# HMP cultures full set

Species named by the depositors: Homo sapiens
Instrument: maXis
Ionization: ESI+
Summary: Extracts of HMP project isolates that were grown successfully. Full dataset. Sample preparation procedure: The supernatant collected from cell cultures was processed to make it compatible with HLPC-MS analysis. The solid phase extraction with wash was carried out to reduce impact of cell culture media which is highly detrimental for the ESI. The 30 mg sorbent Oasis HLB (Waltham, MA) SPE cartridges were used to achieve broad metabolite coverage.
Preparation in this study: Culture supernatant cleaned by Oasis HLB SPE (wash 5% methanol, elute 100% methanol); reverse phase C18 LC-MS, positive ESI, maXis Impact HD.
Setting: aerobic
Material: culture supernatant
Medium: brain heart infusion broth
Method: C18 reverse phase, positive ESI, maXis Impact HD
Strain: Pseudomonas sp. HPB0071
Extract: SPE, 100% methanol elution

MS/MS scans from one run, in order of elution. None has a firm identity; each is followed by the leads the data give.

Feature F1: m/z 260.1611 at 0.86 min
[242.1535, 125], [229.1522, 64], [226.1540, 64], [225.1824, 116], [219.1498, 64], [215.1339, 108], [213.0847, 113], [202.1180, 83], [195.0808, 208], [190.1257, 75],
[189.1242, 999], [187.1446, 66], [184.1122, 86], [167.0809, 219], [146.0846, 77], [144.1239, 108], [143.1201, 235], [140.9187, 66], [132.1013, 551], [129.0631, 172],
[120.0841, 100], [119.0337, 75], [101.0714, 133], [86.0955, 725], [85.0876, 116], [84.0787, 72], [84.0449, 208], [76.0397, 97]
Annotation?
Likely formula C11H21N3O4 ([M+H]+, ion C11H22N3O4+). Likely class: Carboxylic acids and derivatives. Confidence 0.85.
Structure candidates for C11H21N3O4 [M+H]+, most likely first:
Ala-Gly-Ile, CCC(C)C(NC(=O)CNC(=O)C(C)N)C(=O)O (0.14)
Ala-Gly-Leu, CC(C)CC(NC(=O)CNC(=O)C(C)N)C(=O)O (0.05)
CCC(C)C(NC(=O)CNC(=O)CNC)C(=O)O (in silico) (0.03)
CNCC(=O)NCC(=O)NC(CC(C)C)C(=O)O (in silico) (0.03)
something else (0.75)

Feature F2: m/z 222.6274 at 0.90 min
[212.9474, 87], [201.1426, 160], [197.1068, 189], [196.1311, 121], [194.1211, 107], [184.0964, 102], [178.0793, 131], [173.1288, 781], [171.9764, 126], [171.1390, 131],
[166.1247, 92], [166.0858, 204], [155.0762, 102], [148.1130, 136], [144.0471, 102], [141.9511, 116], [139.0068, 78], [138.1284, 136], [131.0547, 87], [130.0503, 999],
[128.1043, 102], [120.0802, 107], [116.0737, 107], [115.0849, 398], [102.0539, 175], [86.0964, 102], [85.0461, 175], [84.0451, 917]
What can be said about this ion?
Unknown.

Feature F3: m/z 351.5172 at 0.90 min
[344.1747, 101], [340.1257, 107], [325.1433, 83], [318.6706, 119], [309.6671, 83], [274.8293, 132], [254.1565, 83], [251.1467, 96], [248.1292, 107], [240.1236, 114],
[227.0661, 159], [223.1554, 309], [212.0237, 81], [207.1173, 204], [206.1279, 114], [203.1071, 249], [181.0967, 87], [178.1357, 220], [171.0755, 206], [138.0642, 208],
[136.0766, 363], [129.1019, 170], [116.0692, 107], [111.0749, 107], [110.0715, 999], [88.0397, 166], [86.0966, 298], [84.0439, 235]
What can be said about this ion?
Low-mass fragments fit 88.0397 C3H6NO2+, 86.0966 C5H12N+, 84.0439 C4H6NO+. Possible markers: 86.0966 (leucine or isoleucine immonium), 84.0439 (glutamate or glutamine fragment).

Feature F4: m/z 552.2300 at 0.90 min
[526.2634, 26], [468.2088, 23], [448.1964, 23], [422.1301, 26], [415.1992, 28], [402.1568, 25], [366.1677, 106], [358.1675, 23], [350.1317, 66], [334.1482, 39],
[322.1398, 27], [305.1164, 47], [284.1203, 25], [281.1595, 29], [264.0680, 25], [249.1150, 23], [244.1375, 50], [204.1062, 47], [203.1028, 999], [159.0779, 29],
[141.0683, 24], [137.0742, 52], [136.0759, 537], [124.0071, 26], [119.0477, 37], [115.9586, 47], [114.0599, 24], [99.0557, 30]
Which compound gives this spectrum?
Tentatively CC(NC(=O)C(N)CC(=O)O)C(=O)NC(Cc1ccc(O)cc1)C(=O)N1CCCC1C(=O)NC(CO)C(=O)O or a related isomer (C24H33N5O10, [M+H]+). Likely class: Polypeptides. Confidence 0.52.
Structure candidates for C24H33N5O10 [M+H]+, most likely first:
CC(NC(=O)C(N)CC(=O)O)C(=O)NC(Cc1ccc(O)cc1)C(=O)N1CCCC1C(=O)NC(CO)C(=O)O (0.52)
something else (0.48)

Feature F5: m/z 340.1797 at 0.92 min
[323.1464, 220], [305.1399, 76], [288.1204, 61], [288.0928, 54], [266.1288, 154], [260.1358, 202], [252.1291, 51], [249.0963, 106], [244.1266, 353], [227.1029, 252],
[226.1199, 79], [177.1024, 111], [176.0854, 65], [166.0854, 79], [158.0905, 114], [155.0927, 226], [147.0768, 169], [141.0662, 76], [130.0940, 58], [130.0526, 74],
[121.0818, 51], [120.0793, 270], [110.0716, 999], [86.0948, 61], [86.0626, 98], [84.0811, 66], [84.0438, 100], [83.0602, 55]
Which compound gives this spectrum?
Low-mass fragments fit 84.0811 C5H10N+, 84.0438 C4H6NO+, 83.0602 C4H7N2+.

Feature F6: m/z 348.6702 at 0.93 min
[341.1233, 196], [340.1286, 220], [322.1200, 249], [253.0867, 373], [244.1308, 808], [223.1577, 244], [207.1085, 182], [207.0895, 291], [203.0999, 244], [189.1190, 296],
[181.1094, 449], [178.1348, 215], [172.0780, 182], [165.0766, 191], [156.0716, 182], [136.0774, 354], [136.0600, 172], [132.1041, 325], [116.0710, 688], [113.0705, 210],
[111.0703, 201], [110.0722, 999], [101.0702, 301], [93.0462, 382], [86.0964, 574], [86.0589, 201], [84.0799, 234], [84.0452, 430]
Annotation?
Low-mass fragments fit 116.0710 C5H10NO2+, 86.0964 C5H12N+, 84.0452 C4H6NO+. Possible markers: 86.0964 (leucine or isoleucine immonium), 84.0452 (glutamate or glutamine fragment).

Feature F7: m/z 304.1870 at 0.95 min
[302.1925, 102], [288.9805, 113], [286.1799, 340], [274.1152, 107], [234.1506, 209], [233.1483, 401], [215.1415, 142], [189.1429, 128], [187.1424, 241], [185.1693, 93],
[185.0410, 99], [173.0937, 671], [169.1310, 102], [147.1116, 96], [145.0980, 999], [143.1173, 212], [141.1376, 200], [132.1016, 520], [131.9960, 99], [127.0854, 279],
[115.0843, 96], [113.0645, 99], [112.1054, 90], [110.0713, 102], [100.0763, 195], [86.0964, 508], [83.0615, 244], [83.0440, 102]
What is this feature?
Likely formula C13H25N3O5 ([M+H]+, ion C13H26N3O5+). Confidence 1.00.
Structure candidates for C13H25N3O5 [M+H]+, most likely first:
Ala-Thr-Ile, CCC(C)C(NC(=O)C(NC(=O)C(C)N)C(C)O)C(=O)O (0.06)
Ala-Thr-Leu, CC(C)CC(NC(=O)C(NC(=O)C(C)N)C(C)O)C(=O)O (0.05)
something else (0.89)

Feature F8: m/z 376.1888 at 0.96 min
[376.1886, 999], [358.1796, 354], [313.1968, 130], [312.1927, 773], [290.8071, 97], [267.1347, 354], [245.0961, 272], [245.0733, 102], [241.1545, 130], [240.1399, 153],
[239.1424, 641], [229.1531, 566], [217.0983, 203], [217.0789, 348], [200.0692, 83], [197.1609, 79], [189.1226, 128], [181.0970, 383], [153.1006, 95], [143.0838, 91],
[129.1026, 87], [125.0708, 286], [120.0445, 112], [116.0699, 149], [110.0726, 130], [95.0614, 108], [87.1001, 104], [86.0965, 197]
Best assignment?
Tentative composition C16H30N3O5S+. Confidence 0.60.
Structure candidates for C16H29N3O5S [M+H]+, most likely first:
CC(C)CC(NC(=O)C1CCCN1C(=O)C(N)CCS(C)=O)C(=O)O (in silico) (0.05)
CCC(C)C(NC(=O)C1CCCN1C(=O)C(N)CCS(C)=O)C(=O)O (in silico) (0.04)
CCC(C)C(NC(=O)C(CCS(C)=O)NC(=O)C1CCCN1)C(=O)O (in silico) (0.03)
something else (0.88)

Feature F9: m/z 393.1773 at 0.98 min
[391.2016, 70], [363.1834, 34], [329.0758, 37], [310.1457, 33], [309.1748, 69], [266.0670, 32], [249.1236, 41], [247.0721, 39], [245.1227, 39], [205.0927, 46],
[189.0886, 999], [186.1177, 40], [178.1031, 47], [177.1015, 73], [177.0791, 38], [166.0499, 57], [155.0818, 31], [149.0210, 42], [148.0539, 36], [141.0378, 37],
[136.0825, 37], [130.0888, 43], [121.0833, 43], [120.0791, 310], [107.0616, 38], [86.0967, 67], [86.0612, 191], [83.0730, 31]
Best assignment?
Likely formula C18H24N4O6 ([M+H]+, ion C18H25N4O6+). This scan alone may not settle the call. Confidence 0.72.

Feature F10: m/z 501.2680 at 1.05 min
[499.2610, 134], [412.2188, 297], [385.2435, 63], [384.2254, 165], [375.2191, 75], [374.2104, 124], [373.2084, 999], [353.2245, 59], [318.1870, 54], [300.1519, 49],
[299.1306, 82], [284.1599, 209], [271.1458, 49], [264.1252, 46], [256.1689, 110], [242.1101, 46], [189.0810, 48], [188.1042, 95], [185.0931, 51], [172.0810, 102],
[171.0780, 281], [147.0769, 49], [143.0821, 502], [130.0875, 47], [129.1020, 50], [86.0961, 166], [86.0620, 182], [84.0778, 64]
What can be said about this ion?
Likely formula C21H36N6O8 ([M+H]+, ion C21H37N6O8+). Confidence 0.77.

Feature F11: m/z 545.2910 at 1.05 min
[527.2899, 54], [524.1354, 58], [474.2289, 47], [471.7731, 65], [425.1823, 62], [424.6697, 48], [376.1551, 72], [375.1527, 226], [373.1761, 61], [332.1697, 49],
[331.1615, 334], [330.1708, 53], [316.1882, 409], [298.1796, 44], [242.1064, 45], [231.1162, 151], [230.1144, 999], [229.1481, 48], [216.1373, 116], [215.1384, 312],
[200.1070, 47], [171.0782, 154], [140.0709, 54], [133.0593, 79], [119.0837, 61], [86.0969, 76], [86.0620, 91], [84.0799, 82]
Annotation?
Likely formula C23H40N6O9 ([M+H]+, ion C23H41N6O9+). Confidence 0.76.
Structure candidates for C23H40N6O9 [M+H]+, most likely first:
CC(C)C(NC(=O)C1CCCN1C(=O)C(NC(=O)C(CCC(N)=O)NC(=O)C(N)C(C)O)C(C)O)C(=O)O (in silico) (0.12)
something else (0.88)

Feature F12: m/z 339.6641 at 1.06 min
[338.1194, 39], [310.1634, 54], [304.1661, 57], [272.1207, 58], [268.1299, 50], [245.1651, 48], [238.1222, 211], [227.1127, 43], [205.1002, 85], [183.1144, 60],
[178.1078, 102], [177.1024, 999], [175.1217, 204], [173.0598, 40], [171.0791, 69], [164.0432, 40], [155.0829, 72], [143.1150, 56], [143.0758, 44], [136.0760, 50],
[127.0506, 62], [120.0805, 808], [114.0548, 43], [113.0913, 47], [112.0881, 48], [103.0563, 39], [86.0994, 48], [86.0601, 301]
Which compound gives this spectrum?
Low-mass fragments fit 120.0805 C8H10N+, 86.0601 C4H8NO+. Possible markers: 120.0805 (phenylalanine immonium).

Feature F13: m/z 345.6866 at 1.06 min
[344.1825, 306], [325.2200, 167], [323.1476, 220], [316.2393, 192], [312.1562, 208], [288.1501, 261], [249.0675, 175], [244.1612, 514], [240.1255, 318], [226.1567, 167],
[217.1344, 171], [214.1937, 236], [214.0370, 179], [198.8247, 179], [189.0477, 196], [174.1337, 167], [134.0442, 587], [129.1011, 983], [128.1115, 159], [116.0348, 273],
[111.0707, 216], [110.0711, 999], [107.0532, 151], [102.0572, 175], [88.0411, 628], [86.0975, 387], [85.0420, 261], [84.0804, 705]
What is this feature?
Low-mass fragments fit 84.0804 C5H10N+. Possible markers: 84.0804 (lysine or pipecolate immonium).

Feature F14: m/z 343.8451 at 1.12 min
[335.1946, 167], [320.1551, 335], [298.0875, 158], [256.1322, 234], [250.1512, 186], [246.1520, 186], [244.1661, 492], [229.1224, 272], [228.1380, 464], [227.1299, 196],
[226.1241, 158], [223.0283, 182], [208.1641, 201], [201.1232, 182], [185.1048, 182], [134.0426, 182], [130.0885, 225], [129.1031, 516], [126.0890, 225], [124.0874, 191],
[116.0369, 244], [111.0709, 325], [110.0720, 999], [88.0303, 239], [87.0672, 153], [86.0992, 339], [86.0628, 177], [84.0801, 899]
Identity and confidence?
Low-mass fragments fit 129.1031 C6H13N2O+, 84.0801 C5H10N+. Possible markers: 84.0801 (lysine or pipecolate immonium).

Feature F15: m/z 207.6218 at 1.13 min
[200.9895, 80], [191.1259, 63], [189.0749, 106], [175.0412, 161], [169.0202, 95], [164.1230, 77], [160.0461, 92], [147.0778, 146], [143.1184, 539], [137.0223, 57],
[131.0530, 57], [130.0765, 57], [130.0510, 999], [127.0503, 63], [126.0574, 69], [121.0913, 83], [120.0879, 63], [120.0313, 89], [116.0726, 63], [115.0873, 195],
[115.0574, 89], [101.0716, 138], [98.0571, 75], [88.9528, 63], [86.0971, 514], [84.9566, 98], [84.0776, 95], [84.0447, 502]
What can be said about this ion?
Unassigned.

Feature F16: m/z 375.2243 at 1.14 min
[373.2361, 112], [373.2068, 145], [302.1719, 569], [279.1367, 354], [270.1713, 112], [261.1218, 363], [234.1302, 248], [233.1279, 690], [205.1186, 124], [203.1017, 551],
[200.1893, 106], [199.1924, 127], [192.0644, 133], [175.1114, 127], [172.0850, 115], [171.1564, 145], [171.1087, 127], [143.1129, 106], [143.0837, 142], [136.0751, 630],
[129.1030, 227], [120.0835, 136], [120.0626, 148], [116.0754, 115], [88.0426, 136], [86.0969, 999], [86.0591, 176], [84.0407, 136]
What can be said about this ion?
Neutral losses: C6H8O6 to 199.1924. Likely formula C16H30N4O6 ([M+H]+, ion C16H31N4O6+). Likely class: Polypeptides. This scan alone may not settle the call. Confidence 0.93.

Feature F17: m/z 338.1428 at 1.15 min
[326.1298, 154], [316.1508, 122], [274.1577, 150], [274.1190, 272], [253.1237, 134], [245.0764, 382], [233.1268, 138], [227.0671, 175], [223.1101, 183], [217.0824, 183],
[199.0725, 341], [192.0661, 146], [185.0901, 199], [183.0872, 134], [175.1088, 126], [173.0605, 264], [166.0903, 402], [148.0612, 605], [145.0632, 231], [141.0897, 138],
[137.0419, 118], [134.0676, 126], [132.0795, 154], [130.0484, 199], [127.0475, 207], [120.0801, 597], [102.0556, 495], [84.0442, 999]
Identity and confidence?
Low-mass fragments fit 120.0801 C8H10N+, 102.0556 C4H8NO2+, 84.0442 C4H6NO+. Possible markers: 120.0801 (phenylalanine immonium), 84.0442 (glutamate or glutamine fragment).

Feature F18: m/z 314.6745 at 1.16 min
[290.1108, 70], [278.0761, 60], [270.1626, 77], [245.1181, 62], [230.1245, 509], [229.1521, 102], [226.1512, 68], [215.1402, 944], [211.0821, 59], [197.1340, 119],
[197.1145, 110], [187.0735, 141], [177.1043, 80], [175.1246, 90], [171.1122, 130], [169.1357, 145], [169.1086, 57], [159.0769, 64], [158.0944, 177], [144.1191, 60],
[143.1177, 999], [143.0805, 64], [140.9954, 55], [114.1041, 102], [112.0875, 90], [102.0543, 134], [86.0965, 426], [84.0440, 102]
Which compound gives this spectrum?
Low-mass fragments fit 102.0543 C4H8NO2+, 86.0965 C5H12N+, 84.0440 C4H6NO+. Possible markers: 86.0965 (leucine or isoleucine immonium).

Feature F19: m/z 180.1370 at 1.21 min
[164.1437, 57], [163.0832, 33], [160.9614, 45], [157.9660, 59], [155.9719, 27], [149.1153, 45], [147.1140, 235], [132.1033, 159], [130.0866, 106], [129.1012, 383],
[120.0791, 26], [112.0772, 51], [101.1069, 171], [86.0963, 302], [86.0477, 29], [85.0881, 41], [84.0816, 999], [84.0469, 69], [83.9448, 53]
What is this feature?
Tentative composition C11H18NO+. This scan alone may not settle the call. Confidence 0.78.
